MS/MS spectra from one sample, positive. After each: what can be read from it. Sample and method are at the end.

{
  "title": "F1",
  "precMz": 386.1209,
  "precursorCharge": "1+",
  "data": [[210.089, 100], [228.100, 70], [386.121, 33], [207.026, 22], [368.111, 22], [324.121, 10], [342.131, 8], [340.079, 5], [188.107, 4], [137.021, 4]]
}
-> Ion C18H21NNaO7+, likely [M+Na]+ of C18H21NO7; structure open. Confidence 0.70. It comes off at 206 s.
Peak assignments: 386.121: precursor | 368.111: C18H19NNaO6+ (loss of H2O) | 340.079: C16H15NNaO6+ (loss of C2H6O) | 324.121: C17H19NNaO4+ (loss of CH2O3) | 228.100: C12H15NNaO2+ | 210.089: C12H13NNaO+ | 207.026: C8H8NaO5+ | 188.107: C12H14NO+ | 137.021: C5H6NaO3+

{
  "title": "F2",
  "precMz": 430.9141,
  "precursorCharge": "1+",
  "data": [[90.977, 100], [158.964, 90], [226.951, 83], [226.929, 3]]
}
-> Likely salt cluster ion: C6H6O12Na7+. Confidence 0.84. It comes off at 128 s.

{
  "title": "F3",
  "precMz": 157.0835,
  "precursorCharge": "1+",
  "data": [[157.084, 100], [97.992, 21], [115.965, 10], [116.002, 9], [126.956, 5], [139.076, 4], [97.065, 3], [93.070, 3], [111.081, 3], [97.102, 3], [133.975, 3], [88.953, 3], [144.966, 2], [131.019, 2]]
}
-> Unknown. It comes off at 129 s.

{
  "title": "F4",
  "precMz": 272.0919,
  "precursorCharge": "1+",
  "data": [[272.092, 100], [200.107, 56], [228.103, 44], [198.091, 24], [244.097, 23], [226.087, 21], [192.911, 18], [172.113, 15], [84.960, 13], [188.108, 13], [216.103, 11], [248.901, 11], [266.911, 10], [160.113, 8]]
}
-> Ion C15H14NO4+, likely [M+H]+ of C15H13NO4; structure open. Confidence 0.75. It comes off at 210 s.
Peak assignments: 272.092: precursor | 244.097: C14H14NO3+ (loss of CO) | 228.103: C14H14NO2+ (loss of CO2) | 226.087: C14H12NO2+ (loss of CH2O2) | 216.103: C13H14NO2+ (loss of C2O2) | 200.107: C13H14NO+ (loss of C2O3) | 198.091: C13H12NO+ (loss of C2H2O3) | 188.108: C12H14NO+ (loss of C3O3) | 172.113: C12H14N+ (loss of C3O4)

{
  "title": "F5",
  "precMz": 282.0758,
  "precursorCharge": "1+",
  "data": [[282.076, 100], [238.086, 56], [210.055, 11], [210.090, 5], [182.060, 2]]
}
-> Ion C16H12NO4+, likely [M+H]+ of C16H11NO4; structure open. Confidence 0.81. It comes off at 135 s.
Peak assignments: 282.076: precursor | 238.086: C15H12NO2+ (loss of CO2) | 210.055: C13H8NO2+ (loss of C3H4O2)

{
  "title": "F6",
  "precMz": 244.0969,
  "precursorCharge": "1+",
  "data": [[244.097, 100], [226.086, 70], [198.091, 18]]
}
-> Ion C14H14NO3+, likely [M+H]+ of C14H13NO3; structure open. Confidence 0.88. It comes off at 157 s.
Peak assignments: 244.097: precursor | 226.086: C14H12NO2+ (loss of H2O) | 198.091: C13H12NO+ (loss of CH2O2)

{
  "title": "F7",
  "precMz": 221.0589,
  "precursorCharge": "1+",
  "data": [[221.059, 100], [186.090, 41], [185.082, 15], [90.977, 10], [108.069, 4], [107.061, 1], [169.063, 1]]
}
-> Ion C10H10ClN4+, likely [M+H]+ of C10H9ClN4; structure open. Confidence 0.87. It comes off at 118 s.
Peak assignments: 221.059: precursor | 186.090: C10H10N4+• | 185.082: C10H9N4+ (loss of HCl) | 108.069: C6H8N2+•
Ranked candidates for C10H9ClN4 [M+H]+: 0.07 4-N-(6-chloropyridazin-3-yl)benzene-1,4-diamine, Nc1ccc(Nc2ccc(Cl)nn2)cc1 | 0.06 Nc1ccc(Nc2nccc(Cl)n2)cc1 (in silico) | 0.06 4-N-(5-chloropyrimidin-2-yl)benzene-1,4-diamine, Nc1ccc(Nc2ncc(Cl)cn2)cc1 | 0.81 other

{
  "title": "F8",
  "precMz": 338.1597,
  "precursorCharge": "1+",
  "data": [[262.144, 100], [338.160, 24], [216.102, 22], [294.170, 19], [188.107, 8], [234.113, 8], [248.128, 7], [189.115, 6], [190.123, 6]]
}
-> Tentative composition C17H24NO6+. Confidence 0.85. It comes off at 176 s.
Peak assignments: 338.160: precursor | 294.170: C16H24NO4+ (loss of CO2) | 262.144: C15H20NO3+ (loss of C2H4O3) | 248.128: C14H18NO3+ (loss of C3H6O3) | 234.113: C13H16NO3+ | 216.102: C13H14NO2+ | 190.123: C12H16NO+ | 188.107: C12H14NO+

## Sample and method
Instrument: Q Exactive
Preparation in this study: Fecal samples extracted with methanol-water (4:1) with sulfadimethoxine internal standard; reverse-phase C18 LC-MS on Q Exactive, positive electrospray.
Run details: method: C18 reverse phase, positive ESI, Q Exactive; run type: pooled QC
Data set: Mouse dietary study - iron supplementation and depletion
Tags: Dietary study, iron, metals
Accession: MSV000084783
